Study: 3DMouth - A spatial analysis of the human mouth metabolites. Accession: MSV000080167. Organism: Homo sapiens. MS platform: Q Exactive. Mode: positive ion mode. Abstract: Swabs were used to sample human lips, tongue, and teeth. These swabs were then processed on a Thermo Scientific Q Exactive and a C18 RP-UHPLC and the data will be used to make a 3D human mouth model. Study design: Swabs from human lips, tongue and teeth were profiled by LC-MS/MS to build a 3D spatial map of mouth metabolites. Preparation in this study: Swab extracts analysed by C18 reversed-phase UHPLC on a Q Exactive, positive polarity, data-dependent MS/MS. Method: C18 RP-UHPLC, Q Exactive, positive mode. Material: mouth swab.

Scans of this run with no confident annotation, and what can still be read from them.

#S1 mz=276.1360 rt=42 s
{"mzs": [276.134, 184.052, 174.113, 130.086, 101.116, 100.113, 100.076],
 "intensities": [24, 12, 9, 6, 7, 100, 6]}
Fragments with one fitting formula: 100.113 C6H14N+, 100.076 C5H10NO+. Candidate ion formulas, none certain: C12H23NO4P+, score 0.42. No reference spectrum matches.

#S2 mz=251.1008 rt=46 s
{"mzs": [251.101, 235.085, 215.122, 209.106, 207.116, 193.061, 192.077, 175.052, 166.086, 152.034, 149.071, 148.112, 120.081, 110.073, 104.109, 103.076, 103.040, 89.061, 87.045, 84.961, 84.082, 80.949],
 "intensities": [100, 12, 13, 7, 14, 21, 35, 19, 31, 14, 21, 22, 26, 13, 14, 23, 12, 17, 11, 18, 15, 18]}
Fragments with one fitting formula: 120.081 C8H10N+, 103.076 C5H11O2+. Formula: undetermined. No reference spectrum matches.

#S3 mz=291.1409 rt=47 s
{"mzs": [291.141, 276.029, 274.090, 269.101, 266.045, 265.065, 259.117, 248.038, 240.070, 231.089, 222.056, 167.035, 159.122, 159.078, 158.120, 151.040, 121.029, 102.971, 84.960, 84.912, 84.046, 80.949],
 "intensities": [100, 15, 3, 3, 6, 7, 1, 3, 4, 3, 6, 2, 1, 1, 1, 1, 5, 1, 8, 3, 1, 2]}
Fragments with one fitting formula: 84.046 C4H6NO+. Formula: undetermined. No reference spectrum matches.

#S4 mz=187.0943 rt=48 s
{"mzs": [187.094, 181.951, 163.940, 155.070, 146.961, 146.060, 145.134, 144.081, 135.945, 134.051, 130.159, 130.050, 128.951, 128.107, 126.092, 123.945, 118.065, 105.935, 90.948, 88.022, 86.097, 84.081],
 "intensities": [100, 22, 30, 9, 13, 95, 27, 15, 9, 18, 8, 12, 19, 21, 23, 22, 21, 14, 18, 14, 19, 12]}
Likely inorganic or metal-containing ion. This scan alone may not settle the call.

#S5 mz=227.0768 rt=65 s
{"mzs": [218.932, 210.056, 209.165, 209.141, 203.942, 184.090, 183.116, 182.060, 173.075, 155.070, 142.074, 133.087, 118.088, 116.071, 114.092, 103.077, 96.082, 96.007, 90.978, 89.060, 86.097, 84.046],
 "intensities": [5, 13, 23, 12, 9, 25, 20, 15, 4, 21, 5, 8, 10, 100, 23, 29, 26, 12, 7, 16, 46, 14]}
Fragments with one fitting formula: 116.071 C5H10NO2+, 89.060 C4H9O2+. Formula: undetermined. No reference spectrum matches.

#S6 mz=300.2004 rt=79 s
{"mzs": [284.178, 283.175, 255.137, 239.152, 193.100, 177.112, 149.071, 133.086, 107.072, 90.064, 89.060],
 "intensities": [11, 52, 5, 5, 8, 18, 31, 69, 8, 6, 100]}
[M+NH4]+ of C12H26O7, probably Hexaethylene glycol, OCCOCCOCCOCCOCCOCCO.
Candidates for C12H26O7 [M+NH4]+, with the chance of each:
0.79 Hexaethylene glycol, OCCOCCOCCOCCOCCOCCO
0.21 something else
Peaks:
m/z 89.060 C4H9O2+ from *CCOCCO
m/z 283.175 C12H27O7+ (loss of NH3)

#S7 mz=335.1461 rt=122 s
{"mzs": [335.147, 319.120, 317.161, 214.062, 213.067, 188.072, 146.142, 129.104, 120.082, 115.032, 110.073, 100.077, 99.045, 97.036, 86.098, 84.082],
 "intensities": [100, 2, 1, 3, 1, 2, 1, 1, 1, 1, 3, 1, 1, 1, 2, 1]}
Fragments with one fitting formula: 99.045 C5H7O2+, 84.082 C5H10N+. Formula: undetermined. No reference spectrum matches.

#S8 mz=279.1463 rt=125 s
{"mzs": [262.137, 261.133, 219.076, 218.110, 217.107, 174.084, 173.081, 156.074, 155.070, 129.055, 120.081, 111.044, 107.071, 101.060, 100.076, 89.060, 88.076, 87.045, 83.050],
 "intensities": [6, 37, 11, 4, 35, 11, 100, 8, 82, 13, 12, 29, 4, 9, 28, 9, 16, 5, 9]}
Tentative composition C13H19N4O3+. This scan alone may not settle the call.
Peaks:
m/z 83.050 C5H7O+
m/z 87.045 C4H7O2+
m/z 88.076 C4H10NO+
m/z 100.076 C5H10NO+
m/z 101.060 C5H9O2+
m/z 107.071 C4H11O3+
m/z 111.044 C6H7O2+
m/z 120.081 C8H10N+
m/z 129.055 C6H9O3+
m/z 219.076 C11H11N2O3+ (loss of C2H8N2)

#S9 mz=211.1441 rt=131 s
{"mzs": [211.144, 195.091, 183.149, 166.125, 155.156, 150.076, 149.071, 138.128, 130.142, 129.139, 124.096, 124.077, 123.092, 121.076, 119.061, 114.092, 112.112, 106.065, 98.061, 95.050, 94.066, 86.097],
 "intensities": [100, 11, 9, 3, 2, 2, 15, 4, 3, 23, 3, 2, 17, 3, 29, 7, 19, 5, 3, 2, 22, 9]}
Likely formula C11H18N2O2 ([M+H]+, ion C11H19N2O2+).
Candidates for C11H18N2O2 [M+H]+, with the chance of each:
0.14 Cyclo(proline-leucine), CC(C)CC1NC(=O)C2CCCN2C1=O
0.86 something else
Peaks:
m/z 86.097 C5H12N+
m/z 94.066 C6H8N+
m/z 95.050 C6H7O+
m/z 98.061 C5H8NO+
m/z 106.065 C7H8N+
m/z 112.112 C7H14N+ (loss of C4H5NO2)
m/z 114.092 C6H12NO+ (loss of C5H7NO)
m/z 121.076 C7H9N2+ (loss of C4H10O2)
m/z 123.092 C7H11N2+ (loss of C4H8O2)
m/z 129.139 C7H17N2+ (loss of C4H2O2)
m/z 138.128 C9H16N+ (loss of C2H3NO2)
m/z 149.071 C8H9N2O+ (loss of C3H10O)
m/z 183.149 C10H19N2O+ (loss of CO)
m/z 211.144 precursor

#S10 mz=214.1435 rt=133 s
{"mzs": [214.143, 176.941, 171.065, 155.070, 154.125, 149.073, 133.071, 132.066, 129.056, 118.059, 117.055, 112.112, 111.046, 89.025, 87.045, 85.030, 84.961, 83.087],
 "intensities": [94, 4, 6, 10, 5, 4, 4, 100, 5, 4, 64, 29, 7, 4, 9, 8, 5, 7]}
Likely formula C11H19NO3 ([M+H]+, ion C11H20NO3+).
Peaks:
m/z 112.112 C7H14N+
m/z 117.055 C5H9O3+ (loss of C6H11N)
m/z 132.066 C5H10NO3+ (loss of C6H10)
m/z 214.143 precursor

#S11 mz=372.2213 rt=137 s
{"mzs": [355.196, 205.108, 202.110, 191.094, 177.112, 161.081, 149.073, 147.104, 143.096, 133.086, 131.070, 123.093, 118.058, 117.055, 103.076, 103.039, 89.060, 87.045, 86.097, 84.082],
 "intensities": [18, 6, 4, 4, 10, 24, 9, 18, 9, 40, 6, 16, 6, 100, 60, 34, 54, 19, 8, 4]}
Tentatively COC(=O)COCCOCCOCCOCCOCCOCCO (C15H30O9, [M+NH4]+). Likely class: Carboxylic acids and derivatives.
Candidates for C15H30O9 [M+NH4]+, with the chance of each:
0.70 COC(=O)COCCOCCOCCOCCOCCOCCO
0.05 O=C(O)CCOCCOCCOCCOCCOCCOCCO
0.25 something else
Peaks:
m/z 87.045 C4H7O2+
m/z 89.060 C4H9O2+
m/z 103.039 C4H7O3+
m/z 103.076 C5H11O2+
m/z 117.055 C5H9O3+
m/z 131.070 C6H11O3+
m/z 161.081 C7H13O4+
m/z 177.112 C8H17O4+
m/z 355.196 C15H31O9+ (loss of NH3)

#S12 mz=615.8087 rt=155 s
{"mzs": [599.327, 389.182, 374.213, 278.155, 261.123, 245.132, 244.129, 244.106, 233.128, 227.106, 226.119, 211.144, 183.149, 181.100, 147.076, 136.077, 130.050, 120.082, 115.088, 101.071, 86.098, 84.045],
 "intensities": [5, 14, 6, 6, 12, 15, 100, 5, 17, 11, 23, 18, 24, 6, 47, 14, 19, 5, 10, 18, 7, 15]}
Fragments with one fitting formula: 147.076 C5H11N2O3+, 130.050 C5H8NO3+, 120.082 C8H10N+, 101.071 C4H9N2O+, 84.045 C4H6NO+. Formula: undetermined. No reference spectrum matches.

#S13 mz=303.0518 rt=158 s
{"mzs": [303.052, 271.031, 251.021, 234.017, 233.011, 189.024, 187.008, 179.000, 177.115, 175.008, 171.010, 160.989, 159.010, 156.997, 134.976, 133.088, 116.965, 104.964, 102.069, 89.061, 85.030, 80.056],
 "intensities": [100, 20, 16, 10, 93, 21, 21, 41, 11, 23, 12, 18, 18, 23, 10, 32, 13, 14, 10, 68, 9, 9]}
Reads as iron adduct ion (FeC11H19O6+).

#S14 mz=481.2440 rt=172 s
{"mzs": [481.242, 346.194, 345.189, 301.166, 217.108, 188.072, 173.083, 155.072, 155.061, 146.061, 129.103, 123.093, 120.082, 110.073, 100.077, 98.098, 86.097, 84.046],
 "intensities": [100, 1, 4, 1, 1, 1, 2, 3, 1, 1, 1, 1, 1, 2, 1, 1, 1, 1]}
Fragments with one fitting formula: 129.103 C6H13N2O+, 123.093 C7H11N2+, 120.082 C8H10N+, 86.097 C5H12N+. Formula: undetermined. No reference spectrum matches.

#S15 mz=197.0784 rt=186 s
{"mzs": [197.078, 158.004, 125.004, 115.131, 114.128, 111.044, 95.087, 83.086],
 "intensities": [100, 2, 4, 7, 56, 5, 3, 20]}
Ion formula C8H14NaO4+; adduct and structure open. Another ion of the same compound would help confirm this.

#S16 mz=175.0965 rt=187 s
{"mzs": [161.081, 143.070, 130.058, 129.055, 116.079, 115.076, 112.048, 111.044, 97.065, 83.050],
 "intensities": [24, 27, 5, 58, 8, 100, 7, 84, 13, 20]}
[M+H]+ of C8H14O4, probably Dimethyl adipate, COC(=O)CCCCC(=O)OC.
Candidates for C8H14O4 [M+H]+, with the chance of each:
0.76 Dimethyl adipate, COC(=O)CCCCC(=O)OC
0.24 something else
Peaks:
m/z 83.050 C5H7O+ (loss of C3H8O3)
m/z 97.065 C6H9O+ (loss of C2H6O3)
m/z 111.044 C6H7O2+ (loss of C2H8O2)
m/z 115.076 C6H11O2+ from *CCCCC(=O)OC
m/z 129.055 C6H9O3+ (loss of C2H6O)
m/z 143.070 C7H11O3+ (loss of CH4O)
m/z 161.081 C7H13O4+ (loss of CH2)

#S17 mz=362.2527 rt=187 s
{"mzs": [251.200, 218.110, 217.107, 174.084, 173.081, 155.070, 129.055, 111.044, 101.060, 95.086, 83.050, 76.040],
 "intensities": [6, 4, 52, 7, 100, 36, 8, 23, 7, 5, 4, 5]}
Tentative composition C18H36NO6+. This spectrum alone may not be enough to confirm it.
Peaks:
m/z 83.050 C5H7O+
m/z 95.086 C7H11+
m/z 101.060 C5H9O2+
m/z 111.044 C6H7O2+
m/z 129.055 C6H9O3+
m/z 217.107 C10H17O5+
m/z 251.200 C16H27O2+

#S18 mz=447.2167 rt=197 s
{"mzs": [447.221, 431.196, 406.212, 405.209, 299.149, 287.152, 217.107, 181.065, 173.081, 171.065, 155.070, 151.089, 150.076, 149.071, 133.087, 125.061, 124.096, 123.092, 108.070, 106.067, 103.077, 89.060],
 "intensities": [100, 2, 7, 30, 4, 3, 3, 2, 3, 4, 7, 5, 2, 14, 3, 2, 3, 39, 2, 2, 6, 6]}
Precursor loses C2H2O to 405.209. Fragments with one fitting formula: 123.092 C7H11N2+, 89.060 C4H9O2+. Formula: undetermined. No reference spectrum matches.

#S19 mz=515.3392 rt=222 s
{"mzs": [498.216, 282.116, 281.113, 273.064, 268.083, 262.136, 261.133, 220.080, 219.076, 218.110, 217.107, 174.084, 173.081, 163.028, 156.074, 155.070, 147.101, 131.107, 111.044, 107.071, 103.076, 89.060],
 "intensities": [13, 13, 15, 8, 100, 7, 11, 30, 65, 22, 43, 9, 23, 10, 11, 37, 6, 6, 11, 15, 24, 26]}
Tentative composition C24H51O11+. Much of the strong signal is not assigned to this ion.

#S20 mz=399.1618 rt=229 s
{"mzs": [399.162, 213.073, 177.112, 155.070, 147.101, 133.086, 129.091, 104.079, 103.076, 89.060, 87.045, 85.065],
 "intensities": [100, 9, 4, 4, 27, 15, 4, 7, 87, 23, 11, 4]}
Tentative composition C17H28NaO9+.
Peaks:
m/z 85.065 C5H9O+
m/z 87.045 C4H7O2+
m/z 89.060 C4H9O2+
m/z 103.076 C5H11O2+
m/z 129.091 C7H13O2+
m/z 147.101 C7H15O3+
m/z 177.112 C8H17O4+
m/z 213.073 C8H14NaO5+
m/z 399.162 precursor

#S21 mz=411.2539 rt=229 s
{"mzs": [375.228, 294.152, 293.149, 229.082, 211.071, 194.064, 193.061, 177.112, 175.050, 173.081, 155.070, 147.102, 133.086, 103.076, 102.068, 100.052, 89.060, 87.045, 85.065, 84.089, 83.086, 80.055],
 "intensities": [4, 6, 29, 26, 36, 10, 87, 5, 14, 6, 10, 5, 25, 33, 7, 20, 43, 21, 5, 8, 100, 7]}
Fragments with one fitting formula: 89.060 C4H9O2+, 87.045 C4H7O2+, 83.086 C6H11+. Formula: undetermined. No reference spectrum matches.

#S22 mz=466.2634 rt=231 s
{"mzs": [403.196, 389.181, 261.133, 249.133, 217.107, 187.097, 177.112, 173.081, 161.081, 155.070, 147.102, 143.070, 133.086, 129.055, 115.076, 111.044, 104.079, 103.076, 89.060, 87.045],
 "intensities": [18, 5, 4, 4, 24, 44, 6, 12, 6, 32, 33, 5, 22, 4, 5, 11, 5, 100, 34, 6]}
Tentative composition C21H40NO10+.
Peaks:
m/z 87.045 C4H7O2+
m/z 89.060 C4H9O2+
m/z 103.076 C5H11O2+
m/z 111.044 C6H7O2+
m/z 115.076 C6H11O2+
m/z 129.055 C6H9O3+
m/z 143.070 C7H11O3+
m/z 147.102 C7H15O3+
m/z 161.081 C7H13O4+
m/z 177.112 C8H17O4+
m/z 187.097 C9H15O4+
m/z 217.107 C10H17O5+
m/z 249.133 C11H21O6+
m/z 261.133 C12H21O6+
m/z 389.181 C18H29O9+ (loss of C3H11NO)
m/z 403.196 C19H31O9+ (loss of C2H9NO)
